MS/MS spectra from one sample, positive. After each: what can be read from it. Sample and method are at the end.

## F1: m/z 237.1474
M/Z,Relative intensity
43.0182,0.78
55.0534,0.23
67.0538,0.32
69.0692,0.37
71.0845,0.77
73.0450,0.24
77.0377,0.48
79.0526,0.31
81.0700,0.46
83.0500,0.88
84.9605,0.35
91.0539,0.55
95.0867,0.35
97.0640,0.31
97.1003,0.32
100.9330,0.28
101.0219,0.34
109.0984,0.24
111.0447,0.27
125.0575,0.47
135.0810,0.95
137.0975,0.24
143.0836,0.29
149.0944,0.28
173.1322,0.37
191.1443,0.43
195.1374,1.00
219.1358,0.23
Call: Best ion formula, uncertain: C14H21O3+. The call may need more than this one scan. (p = 0.63).
Peak formulas, by exact mass: 195.1374 C12H19O2+ loss of C2H2O; 173.1322 C13H17+ loss of CH2O2 + H2O; 135.0810 C9H11O+ loss of C5H10O2; 111.0447 C6H7O2+ loss of C8H14O; 97.1003 C7H13+ loss of C7H8O3; 97.0640 C6H9O+ loss of C8H12O2; 91.0539 C7H7+ loss of C7H14O3; 81.0700 C6H9+ loss of C8H12O3; 77.0377 C6H5+ loss of C8H16O3; 71.0845 C5H11+ loss of C9H10O3; 69.0692 C5H9+ loss of C9H12O3; 67.0538 C5H7+ loss of C9H14O3; 55.0534 C4H7+ loss of C10H14O3; 43.0182 C2H3O+ loss of C12H18O2

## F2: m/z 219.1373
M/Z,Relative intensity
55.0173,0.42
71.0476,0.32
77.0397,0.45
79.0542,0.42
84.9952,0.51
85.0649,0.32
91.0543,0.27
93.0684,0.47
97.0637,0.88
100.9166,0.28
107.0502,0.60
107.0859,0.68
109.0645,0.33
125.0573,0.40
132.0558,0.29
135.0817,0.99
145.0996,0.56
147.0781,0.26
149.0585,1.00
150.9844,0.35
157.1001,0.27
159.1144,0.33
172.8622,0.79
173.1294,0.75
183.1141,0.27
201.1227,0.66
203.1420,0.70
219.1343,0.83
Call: Small ions: 157.1001 C12H13+, 109.0645 C7H9O+, 107.0859 C8H11+, 91.0543 C7H7+, 85.0649 C5H9O+, 79.0542 C6H7+, 55.0173 C3H3O+.

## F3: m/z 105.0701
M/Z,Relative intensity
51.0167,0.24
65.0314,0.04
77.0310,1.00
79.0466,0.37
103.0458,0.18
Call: Best ion formula, uncertain: C8H9+. The call may need more than this one scan. Some main peaks are unassigned, so the spectrum may be mixed.

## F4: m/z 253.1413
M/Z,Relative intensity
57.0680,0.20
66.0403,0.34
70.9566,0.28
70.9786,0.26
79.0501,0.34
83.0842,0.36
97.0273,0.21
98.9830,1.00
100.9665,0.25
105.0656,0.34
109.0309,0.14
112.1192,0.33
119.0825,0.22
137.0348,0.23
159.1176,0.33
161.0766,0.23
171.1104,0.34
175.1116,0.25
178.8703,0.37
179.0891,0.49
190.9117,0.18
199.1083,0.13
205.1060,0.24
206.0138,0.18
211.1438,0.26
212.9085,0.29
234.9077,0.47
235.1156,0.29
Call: Precursor loses 3 H2O to 199.1083. Small ions: 105.0656 C3H9N2O2+.

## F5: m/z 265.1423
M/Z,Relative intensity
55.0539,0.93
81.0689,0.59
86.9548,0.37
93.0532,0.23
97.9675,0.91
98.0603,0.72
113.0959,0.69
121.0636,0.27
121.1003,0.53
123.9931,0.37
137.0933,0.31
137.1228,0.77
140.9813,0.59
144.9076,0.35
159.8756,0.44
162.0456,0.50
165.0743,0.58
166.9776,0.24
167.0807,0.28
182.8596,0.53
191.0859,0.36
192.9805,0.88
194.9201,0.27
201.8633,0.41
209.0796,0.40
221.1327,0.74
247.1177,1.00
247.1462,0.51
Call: Precursor loses C4H8 to 209.0796. Small ions: 121.1003 C9H13+, 113.0959 C7H13O+, 98.0603 C5H8NO+, 55.0539 C4H7+.

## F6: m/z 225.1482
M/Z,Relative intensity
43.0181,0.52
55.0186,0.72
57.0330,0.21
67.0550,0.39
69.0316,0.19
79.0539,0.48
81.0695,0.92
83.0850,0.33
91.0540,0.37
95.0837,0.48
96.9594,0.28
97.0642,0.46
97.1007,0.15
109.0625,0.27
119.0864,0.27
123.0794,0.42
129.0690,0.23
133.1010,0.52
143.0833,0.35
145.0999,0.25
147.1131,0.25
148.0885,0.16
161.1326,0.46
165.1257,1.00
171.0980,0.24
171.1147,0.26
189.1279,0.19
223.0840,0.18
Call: Composition C13H21O3+; not identified further. (p = 0.99).
Peak formulas, by exact mass: 189.1279 C13H17O+ loss of 2 H2O; 161.1326 C12H17+ loss of CH2O2 + H2O; 148.0885 C10H12O+•; 145.0999 C11H13+ loss of C2H8O3; 133.1010 C10H13+ loss of C3H8O3; 129.0690 C10H9+ loss of C3H12O3; 123.0794 C8H11O+ loss of C5H10O2; 97.1007 C7H13+ loss of C6H8O3; 97.0642 C6H9O+ loss of C7H12O2; 91.0540 C7H7+ loss of C6H14O3; 83.0850 C6H11+ loss of C7H10O3; 81.0695 C6H9+ loss of C7H12O3; 79.0539 C6H7+ loss of C7H14O3; 67.0550 C5H7+ loss of C8H14O3; 57.0330 C3H5O+ loss of C10H16O2; 55.0186 C3H3O+ loss of C10H18O2; 43.0181 C2H3O+ loss of C11H18O2
Candidates for C13H20O3 [M+H]+, with the chance of each: Methyl jasmonate, CCC=CCC1C(=O)CCC1CC(=O)OC, p=26%; none of these, p=74%

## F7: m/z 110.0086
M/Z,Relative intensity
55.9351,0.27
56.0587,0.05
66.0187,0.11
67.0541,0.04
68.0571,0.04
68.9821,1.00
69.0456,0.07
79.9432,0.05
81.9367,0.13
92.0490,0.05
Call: Likely inorganic or metal-containing ion. (p = 0.80).

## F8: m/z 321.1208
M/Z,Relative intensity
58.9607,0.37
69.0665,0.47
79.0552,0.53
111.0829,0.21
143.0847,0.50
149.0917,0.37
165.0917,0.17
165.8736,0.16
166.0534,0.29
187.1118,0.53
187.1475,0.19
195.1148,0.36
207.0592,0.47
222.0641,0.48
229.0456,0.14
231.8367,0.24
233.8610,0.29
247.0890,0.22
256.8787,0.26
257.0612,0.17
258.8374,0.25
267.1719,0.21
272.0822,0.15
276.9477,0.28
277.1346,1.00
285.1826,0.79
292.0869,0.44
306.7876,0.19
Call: Small ions: 149.0917 C5H13N2O3+, 143.0847 C11H11+.

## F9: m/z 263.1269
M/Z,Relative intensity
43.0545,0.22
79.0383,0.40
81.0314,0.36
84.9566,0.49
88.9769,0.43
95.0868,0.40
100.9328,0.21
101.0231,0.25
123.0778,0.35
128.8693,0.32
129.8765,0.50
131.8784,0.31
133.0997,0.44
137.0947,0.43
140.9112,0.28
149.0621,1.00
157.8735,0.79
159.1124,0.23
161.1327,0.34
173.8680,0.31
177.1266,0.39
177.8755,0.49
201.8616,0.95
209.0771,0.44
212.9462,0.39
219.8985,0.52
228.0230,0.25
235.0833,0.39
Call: Precursor loses C3H2O3 to 177.1266. Small ions: 161.1327 C12H17+, 159.1124 C7H15N2O2+, 101.0231 C4H5O3+, 79.0383 C2H7O3+, 43.0545 C3H7+.

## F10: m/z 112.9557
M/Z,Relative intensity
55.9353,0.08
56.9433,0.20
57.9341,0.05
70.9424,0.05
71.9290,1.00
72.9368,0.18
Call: Likely inorganic or metal-containing ion. (p = 0.80).

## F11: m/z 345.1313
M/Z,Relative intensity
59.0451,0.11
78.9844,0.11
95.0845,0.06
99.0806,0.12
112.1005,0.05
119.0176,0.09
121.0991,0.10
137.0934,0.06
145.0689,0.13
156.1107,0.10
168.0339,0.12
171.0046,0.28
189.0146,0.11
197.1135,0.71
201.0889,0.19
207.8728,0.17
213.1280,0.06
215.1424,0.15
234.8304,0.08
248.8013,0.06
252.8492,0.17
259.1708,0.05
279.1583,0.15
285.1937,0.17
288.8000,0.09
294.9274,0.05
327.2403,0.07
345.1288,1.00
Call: Ion C17H22NaO6+, likely [M+Na]+ of C17H22O6; structure open. (p = 0.72).
Peak formulas, by exact mass: 345.1288 C17H22NaO6+ precursor; 215.1424 C15H19O+ loss of C2H3NaO5; 201.0889 C11H14NaO2+ loss of C6H8O4; 197.1135 C9H18NaO3+ loss of C8H4O3; 189.0146 C8H6NaO4+ loss of C9H16O2; 137.0934 C7H14NaO+; 99.0806 C6H11O+; 95.0845 C7H11+

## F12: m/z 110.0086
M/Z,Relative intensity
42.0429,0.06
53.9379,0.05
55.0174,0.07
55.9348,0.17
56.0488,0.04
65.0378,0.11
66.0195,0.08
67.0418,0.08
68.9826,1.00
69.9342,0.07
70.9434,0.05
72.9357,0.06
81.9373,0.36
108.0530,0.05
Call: Likely inorganic or metal-containing ion. (p = 0.80).

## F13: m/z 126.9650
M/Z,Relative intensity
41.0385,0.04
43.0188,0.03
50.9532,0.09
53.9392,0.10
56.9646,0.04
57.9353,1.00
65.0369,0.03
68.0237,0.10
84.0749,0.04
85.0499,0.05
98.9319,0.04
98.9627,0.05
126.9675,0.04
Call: Likely inorganic or metal-containing ion. (p = 0.80).

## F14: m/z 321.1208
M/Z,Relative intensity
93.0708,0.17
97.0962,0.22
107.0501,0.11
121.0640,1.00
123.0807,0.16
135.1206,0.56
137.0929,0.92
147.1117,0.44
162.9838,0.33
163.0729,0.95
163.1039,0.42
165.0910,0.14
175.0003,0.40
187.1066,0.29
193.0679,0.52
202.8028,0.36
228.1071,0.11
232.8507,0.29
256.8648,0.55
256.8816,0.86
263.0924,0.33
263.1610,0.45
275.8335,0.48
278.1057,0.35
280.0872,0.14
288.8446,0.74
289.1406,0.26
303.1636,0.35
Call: Small ions: 165.0910 C10H13O2+, 123.0807 C8H11O+.

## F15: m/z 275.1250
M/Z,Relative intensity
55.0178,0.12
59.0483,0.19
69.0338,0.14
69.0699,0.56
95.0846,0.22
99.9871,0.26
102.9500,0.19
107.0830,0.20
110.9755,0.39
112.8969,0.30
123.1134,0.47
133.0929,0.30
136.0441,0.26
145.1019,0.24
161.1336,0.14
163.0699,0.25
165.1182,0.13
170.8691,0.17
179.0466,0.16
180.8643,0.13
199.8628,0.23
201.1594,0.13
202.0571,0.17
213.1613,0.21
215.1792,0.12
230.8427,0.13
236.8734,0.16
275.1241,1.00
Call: Best ion formula, uncertain: C14H20NaO4+.

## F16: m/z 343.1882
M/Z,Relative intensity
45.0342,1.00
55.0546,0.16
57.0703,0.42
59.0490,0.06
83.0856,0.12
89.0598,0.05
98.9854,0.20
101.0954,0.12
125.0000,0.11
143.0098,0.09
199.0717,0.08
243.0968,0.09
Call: [M+H]+ of C14H31O7P; a weak lead is 2-butoxyethyl bis(2-ethoxyethyl) phosphate, CCCCOCCOP(=O)(OCCOCC)OCCOCC or something close to it. Likely class: Organic phosphoric acids and derivatives. (p = 0.52).
Peak formulas, by exact mass: 199.0717 C6H16O5P+ loss of C8H16O2; 143.0098 C2H8O5P+; 125.0000 C2H6O4P+; 101.0954 C6H13O+; 89.0598 C4H9O2+; 83.0856 C6H11+; 59.0490 C3H7O+; 57.0703 C4H9+; 55.0546 C4H7+; 45.0342 C2H5O+
Candidates for C14H31O7P [M+H]+, with the chance of each: bis(2-butoxyethyl) 2-hydroxyethyl phosphate, CCCCOCCOP(=O)(OCCO)OCCOCCCC, p=30%; CCCCOCCOCCOP(=O)(O)OCCOCCCC (in silico), p=11%; 2-butoxyethyl bis(2-ethoxyethyl) phosphate, CCCCOCCOP(=O)(OCCOCC)OCCOCC, p=3%; none of these, p=56%

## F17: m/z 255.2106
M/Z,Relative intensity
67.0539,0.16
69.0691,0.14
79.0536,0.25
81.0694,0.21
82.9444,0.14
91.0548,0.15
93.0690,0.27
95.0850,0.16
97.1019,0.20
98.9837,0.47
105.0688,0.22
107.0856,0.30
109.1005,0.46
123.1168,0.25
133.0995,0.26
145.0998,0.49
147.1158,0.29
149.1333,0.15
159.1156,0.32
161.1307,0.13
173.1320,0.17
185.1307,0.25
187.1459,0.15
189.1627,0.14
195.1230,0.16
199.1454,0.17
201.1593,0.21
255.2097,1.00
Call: Best ion formula, uncertain: C19H27+. (p = 0.66).
Peak formulas, by exact mass: 255.2097 C19H27+ precursor; 189.1627 C14H21+ loss of C5H6; 173.1320 C13H17+ loss of C6H10; 159.1156 C12H15+ loss of C7H12; 147.1158 C11H15+ loss of C8H12; 145.0998 C11H13+ loss of C8H14; 123.1168 C9H15+ loss of C10H12; 109.1005 C8H13+ loss of C11H14; 107.0856 C8H11+ loss of C11H16; 105.0688 C8H9+ loss of C11H18; 97.1019 C7H13+ loss of C12H14; 95.0850 C7H11+ loss of C12H16; 93.0690 C7H9+ loss of C12H18; 91.0548 C7H7+ loss of C12H20; 81.0694 C6H9+ loss of C13H18; 79.0536 C6H7+ loss of C13H20; 69.0691 C5H9+ loss of C14H18; 67.0539 C5H7+ loss of C14H20

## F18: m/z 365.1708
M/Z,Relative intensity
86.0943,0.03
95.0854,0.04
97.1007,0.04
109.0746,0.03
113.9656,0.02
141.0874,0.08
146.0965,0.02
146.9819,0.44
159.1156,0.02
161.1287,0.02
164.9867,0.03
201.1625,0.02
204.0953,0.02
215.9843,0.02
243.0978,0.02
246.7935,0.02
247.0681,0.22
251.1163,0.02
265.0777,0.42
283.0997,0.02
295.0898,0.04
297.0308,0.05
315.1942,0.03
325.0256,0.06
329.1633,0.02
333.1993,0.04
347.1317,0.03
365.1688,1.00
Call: Small ions: 97.1007 C7H13+, 95.0854 C7H11+.

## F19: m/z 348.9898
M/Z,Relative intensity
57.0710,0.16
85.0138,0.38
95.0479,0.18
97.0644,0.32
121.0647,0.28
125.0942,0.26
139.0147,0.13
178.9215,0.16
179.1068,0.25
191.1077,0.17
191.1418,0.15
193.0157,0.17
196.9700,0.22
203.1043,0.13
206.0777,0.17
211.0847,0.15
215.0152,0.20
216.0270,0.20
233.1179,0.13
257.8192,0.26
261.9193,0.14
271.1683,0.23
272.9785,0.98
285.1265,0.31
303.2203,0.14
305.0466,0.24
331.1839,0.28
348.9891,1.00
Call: Small ions: 121.0647 C8H9O+, 97.0644 C6H9O+.

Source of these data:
Source: Homo sapiens
Acquired on: 6545 Q-TOF LC/MS
Data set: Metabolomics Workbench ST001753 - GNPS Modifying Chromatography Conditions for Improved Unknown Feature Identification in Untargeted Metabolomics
